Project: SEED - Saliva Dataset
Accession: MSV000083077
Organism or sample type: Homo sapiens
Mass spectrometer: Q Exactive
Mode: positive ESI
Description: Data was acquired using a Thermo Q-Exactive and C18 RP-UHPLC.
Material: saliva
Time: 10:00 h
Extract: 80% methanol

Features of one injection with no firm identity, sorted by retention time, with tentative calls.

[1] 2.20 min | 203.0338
TOP (>70%) at m/z 159.0441 [C10H7O2+ loss of CO2].
MID (10-30%) at m/z 128.9509; 131.0493 [C9H7O+ loss of C2O3]; 146.9612; 163.9411; 181.9508.
LOW (<10%) at m/z 55.9349; 86.0965; 139.9823; 176.9718.
-> Tentative composition C11H7O4+. (p = 0.86).
Chance of each structure for C11H6O4 [M+H]+: Bergaptol, O=c1ccc2c(O)c3ccoc3cc2o1 (0.32) | furo[3,2-g][1]benzofuran-4-carboxylic acid, O=C(O)c1cc2ccoc2c2occc12 (0.08) | other (0.60)

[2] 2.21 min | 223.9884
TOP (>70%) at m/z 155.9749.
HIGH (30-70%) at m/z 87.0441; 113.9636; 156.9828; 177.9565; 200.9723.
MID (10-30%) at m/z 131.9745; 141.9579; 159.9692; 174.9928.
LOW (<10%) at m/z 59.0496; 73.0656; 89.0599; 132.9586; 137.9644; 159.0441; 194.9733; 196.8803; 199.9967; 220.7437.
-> Likely inorganic or metal-containing ion. (p = 0.80)

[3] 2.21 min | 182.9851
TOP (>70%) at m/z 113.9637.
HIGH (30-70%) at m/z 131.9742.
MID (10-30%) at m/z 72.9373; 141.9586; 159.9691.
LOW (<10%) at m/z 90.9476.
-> Likely inorganic or metal-containing ion. (p = 0.80)
